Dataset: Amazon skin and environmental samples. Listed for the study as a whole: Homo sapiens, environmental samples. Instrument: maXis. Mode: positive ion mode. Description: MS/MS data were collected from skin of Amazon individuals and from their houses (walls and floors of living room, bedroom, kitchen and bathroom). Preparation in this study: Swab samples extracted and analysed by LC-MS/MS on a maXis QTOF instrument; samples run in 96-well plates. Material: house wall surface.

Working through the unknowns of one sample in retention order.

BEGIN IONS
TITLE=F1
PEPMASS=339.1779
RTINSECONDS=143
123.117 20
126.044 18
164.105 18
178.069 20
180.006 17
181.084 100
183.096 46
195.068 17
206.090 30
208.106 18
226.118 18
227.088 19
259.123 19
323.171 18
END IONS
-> Small ions: 123.117 C9H15+.

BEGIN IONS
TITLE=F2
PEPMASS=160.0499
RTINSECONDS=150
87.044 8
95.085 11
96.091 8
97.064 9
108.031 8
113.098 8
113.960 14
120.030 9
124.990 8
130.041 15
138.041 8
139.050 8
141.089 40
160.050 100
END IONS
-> Small ions: 87.044 C4H7O2+.

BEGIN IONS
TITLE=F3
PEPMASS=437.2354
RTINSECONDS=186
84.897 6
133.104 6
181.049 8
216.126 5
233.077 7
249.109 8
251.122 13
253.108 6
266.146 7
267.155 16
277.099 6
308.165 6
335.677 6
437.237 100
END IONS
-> Tentative composition C18H38NaO10+. Another ion of the same compound would help confirm this.

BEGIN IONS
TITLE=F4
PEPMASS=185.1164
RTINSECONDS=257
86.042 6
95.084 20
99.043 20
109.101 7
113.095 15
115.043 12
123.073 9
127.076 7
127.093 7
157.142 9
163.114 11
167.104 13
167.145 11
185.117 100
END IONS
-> Tentative composition C10H17O3+.

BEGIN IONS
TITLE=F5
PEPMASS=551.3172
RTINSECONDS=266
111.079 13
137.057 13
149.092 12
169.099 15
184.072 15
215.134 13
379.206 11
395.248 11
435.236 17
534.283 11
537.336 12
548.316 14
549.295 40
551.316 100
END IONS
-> Small ions: 149.092 C5H13N2O3+.

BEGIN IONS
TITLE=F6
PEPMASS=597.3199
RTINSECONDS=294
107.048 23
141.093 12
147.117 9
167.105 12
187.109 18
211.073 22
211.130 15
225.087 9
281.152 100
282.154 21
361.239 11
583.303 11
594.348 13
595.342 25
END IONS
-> Tentative composition C38H45O6+. A better scan would help confirm this.
Assigned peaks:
  107.048: C7H7O+
  147.117: C11H15+
  281.152: C19H21O2+
  361.239: C22H33O4+
  583.303: C37H43O6+ (CH2 lost)

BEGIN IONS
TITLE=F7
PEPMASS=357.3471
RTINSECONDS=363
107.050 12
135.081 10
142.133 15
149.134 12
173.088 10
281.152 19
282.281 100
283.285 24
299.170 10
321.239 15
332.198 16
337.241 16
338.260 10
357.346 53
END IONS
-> Small ions: 142.133 C7H16N3+, 135.081 C9H11O+.

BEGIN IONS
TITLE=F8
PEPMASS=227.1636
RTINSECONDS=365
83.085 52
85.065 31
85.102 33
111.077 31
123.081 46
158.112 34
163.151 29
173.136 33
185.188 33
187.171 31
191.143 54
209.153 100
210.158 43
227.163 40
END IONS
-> Tentative composition C13H23O3+.

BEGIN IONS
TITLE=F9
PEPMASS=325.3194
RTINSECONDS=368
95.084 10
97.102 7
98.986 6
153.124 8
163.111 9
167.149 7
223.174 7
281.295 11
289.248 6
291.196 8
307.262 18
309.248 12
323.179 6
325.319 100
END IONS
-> Small ions: 97.102 C7H13+.

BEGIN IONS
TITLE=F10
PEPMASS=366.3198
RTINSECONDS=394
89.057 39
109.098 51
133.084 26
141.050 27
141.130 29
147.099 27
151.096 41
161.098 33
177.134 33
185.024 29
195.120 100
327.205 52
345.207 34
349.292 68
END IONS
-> Losses from the precursor: NH3 to 349.292.

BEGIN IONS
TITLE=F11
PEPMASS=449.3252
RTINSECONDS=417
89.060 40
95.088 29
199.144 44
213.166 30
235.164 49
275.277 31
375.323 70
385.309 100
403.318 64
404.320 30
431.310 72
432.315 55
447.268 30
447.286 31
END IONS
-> Losses from the precursor: CH2O2 to 403.318, CH2O2 + H2O to 385.309, C2H2O3 to 375.323. Small ions: 89.060 C4H9O2+. Possible markers: 89.060 (polyethylene glycol unit).

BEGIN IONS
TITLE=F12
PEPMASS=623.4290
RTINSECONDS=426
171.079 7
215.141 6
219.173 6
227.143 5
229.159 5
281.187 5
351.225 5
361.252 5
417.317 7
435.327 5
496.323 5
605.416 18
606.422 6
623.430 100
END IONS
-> Losses from the precursor: H2O to 605.416.

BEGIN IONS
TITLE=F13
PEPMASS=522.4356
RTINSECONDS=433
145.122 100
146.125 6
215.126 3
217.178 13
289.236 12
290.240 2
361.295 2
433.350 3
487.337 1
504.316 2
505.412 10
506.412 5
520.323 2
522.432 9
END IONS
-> Tentatively 1,6,11,16,21,26,31-heptaoxacyclopentatriacontane, C1CCOCCCCOCCCCOCCCCOCCCCOCCCCOCCCCOC1 (C28H56O7, [M+NH4]+). Class: Organooxygen compounds.
Structure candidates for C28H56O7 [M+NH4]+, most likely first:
  1,6,11,16,21,26,31-heptaoxacyclopentatriacontane, C1CCOCCCCOCCCCOCCCCOCCCCOCCCCOCCCCOC1, p=0.63
  none of these, p=0.37
Assigned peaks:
  145.122: C8H17O2+
  289.236: C16H33O4+
  505.412: C28H57O7+ (NH3 lost)
  522.432: C28H60NO7+ precursor

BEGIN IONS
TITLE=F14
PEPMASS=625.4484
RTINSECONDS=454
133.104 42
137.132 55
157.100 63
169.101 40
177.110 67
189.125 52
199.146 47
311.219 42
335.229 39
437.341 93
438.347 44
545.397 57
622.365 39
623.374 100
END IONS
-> Small ions: 169.101 C13H13+, 137.132 C10H17+.

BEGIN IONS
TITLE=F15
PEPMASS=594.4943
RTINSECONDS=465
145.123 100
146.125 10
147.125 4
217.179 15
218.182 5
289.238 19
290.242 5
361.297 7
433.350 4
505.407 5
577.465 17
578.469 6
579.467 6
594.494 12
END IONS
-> C32H68NO8+; most likely C32H64O8 as [M+NH4]+. No structure assigned.
Structure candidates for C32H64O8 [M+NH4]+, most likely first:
  1,6,11,16,21,26,31,36-octaoxacyclotetracontane, C1CCOCCCCOCCCCOCCCCOCCCCOCCCCOCCCCOCCCCOC1, p=0.38
  none of these, p=0.62
Assigned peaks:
  145.123: C8H17O2+
  217.179: C12H25O3+
  289.238: C16H33O4+
  361.297: C20H41O5+
  505.407: C28H57O7+ (C4H11NO lost)
  577.465: C32H65O8+ (NH3 lost)
  594.494: C32H68NO8+ precursor

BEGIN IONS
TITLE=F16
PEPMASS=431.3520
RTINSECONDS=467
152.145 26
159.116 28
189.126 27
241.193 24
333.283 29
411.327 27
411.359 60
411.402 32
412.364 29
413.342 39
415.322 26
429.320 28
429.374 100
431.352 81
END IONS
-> Tentative composition C28H47O3+. Some main peaks are unassigned, so the spectrum may be mixed.

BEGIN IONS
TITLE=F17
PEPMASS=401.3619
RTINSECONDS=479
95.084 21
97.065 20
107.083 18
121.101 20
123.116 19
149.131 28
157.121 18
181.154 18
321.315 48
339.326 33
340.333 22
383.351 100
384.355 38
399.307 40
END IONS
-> Tentative composition C24H49O4+.

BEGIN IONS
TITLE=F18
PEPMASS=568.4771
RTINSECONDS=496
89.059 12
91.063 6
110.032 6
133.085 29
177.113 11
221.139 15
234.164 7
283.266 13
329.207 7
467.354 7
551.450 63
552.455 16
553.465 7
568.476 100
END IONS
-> [M+NH4]+ of C30H62O8; a weak lead is CCCCCCCCCCCCCCCCOCCOCCOCCOCCOCCOCCOCCO or something close to it. A better scan would help confirm this.
Structure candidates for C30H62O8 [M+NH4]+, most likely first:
  CCCCCCCCCCCCCCCCOCCOCCOCCOCCOCCOCCOCCO, p=0.58
  none of these, p=0.42
Assigned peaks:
  551.450: C30H63O8+ (NH3 lost)
  568.476: C30H66NO8+ precursor

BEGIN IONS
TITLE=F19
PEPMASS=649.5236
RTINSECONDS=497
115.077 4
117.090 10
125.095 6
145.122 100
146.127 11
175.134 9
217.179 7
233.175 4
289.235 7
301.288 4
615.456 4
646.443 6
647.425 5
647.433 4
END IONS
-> Tentative composition C36H73O9+. A better scan would help confirm this.
Assigned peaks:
  117.090: C6H13O2+
  145.122: C8H17O2+
  175.134: C9H19O3+
  217.179: C12H25O3+
  233.175: C12H25O4+

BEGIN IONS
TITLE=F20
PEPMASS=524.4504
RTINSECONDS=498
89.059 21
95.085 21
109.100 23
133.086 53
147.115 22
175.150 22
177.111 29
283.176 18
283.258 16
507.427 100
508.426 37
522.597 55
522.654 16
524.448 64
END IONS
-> Small ions: 89.059 C4H9O2+. Possible markers: 89.059 (polyethylene glycol unit).

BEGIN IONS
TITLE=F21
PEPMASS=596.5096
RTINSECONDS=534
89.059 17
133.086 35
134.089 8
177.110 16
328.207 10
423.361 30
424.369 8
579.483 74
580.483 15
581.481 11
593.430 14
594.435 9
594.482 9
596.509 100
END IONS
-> Tentative composition C32H70NO8+.

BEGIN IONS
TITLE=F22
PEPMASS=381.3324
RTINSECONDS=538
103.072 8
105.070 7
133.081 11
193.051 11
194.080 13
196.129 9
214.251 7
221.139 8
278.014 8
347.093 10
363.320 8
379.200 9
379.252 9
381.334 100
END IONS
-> Losses from the precursor: H2O to 363.320. Small ions: 105.070 C8H9+.
